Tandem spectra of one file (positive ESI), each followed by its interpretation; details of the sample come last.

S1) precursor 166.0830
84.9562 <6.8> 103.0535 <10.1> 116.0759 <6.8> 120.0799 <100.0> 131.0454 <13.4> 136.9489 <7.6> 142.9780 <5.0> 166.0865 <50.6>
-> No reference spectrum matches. No formula scored well. Losses from the precursor: H2O + NH3 to 131.0454. RT = 0.7 min

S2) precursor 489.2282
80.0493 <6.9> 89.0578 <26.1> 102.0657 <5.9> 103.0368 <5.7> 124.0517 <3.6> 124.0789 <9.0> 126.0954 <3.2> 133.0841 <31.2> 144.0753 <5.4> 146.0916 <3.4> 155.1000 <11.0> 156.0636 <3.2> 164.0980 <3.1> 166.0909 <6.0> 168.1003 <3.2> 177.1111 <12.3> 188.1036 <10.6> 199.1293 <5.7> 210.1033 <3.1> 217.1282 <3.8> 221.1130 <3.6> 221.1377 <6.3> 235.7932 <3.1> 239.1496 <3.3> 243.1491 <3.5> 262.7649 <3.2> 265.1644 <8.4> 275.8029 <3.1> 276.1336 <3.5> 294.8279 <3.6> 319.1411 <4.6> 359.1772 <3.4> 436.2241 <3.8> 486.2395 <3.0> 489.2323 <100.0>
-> Best ion formula, uncertain: C19H33N6O9+. The call may need more than this one scan. RT = 3.7 min.
Ranked candidates for C19H32N6O9 [M+H]+: CCC(C)C(NC(=O)C(CC(N)=O)NC(=O)C(CCC(=O)O)NC(=O)C(N)CC(N)=O)C(=O)O: 6%; CC(C)CC(NC(=O)C(CC(N)=O)NC(=O)C(CCC(=O)O)NC(=O)C(N)CC(N)=O)C(=O)O (in silico): 4%; none of these: 90%
Fragment ions: 80.0493 = C5H6N+; 102.0657 = C3H8N3O+; 124.0517 = C7H8O2+•; 146.0916 = C5H12N3O2+; 156.0636 = C5H8N4O2+•; 168.1003 = C7H12N4O+•; 199.1293 = C7H15N6O+; 217.1282 = C8H17N4O3+; 221.1377 = C10H21O5+; 243.1491 = C15H19N2O+; 276.1336 = C14H18N3O3+; 359.1772 = C11H27N4O9+; 436.2241 = C16H32N6O8+•; 489.2323 = precursor

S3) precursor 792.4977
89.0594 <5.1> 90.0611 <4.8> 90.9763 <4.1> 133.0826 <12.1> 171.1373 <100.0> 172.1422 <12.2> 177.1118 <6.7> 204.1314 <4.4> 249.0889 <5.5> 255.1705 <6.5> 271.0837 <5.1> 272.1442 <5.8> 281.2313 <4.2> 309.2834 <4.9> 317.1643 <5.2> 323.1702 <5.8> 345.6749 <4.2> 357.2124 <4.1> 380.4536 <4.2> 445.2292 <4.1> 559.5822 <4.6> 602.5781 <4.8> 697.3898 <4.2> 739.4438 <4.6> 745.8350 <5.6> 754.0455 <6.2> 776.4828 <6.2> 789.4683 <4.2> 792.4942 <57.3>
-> Likely formula C36H70O17 ([M+NH4]+, ion C36H74NO17+). Class: Carboxylic acids and derivatives. A better scan would help confirm this. RT = 5.1 min.
Fragment ions: 89.0594 = C4H9O2+; 171.1373 = C10H19O2+; 249.0889 = C17H13O2+; 272.1442 = C20H18N+; 323.1702 = C14H27O8+; 357.2124 = C15H33O9+; 445.2292 = C18H37O12+; 739.4438 = C36H67O15+ loss of 2 H2O + NH3; 792.4942 = precursor

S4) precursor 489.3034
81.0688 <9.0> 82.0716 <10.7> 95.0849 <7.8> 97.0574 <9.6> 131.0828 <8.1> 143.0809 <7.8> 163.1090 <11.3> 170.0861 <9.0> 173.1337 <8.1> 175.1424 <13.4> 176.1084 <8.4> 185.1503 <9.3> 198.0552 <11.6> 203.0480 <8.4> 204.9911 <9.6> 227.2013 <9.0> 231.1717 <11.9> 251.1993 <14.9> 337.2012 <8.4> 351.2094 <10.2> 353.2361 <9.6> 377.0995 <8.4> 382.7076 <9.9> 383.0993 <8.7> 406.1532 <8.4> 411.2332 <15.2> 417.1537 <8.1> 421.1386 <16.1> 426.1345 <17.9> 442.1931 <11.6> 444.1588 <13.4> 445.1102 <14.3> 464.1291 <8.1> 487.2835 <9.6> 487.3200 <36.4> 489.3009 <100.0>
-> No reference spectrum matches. No formula scored well. Fragments with one fitting formula: 143.0809 C6H11N2O2+, 95.0849 C7H11+. RT = 5.3 min

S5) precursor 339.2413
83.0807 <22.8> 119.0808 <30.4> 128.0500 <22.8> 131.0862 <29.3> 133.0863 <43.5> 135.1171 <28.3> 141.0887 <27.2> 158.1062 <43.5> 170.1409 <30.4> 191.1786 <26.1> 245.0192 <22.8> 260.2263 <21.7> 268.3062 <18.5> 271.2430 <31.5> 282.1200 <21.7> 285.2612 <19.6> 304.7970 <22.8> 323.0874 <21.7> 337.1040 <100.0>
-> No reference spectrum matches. No formula scored well. Fragments with one fitting formula: 135.1171 C10H15+, 133.0863 C6H13O3+, 131.0862 C10H11+, 128.0500 C9H6N+, 119.0808 C4H11N2O2+. RT = 7.0 min

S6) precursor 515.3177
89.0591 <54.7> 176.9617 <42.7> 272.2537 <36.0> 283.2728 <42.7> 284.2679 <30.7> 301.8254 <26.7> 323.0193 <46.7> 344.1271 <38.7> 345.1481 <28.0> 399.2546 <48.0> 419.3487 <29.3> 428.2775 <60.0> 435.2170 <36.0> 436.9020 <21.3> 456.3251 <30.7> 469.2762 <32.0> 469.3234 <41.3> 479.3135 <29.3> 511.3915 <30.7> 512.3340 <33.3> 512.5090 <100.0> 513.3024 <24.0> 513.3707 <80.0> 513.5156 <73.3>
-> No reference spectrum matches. No formula scored well. Losses from the precursor: C2H6O to 469.2762. Fragments with one fitting formula: 89.0591 C4H9O2+. RT = 9.8 min

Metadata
Organism: Homo sapiens
MS platform: maXis
Study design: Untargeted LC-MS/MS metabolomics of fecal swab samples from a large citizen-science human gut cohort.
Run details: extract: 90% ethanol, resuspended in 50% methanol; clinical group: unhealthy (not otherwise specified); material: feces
Title: AmericanGut3K dataset
Keywords: Fecal
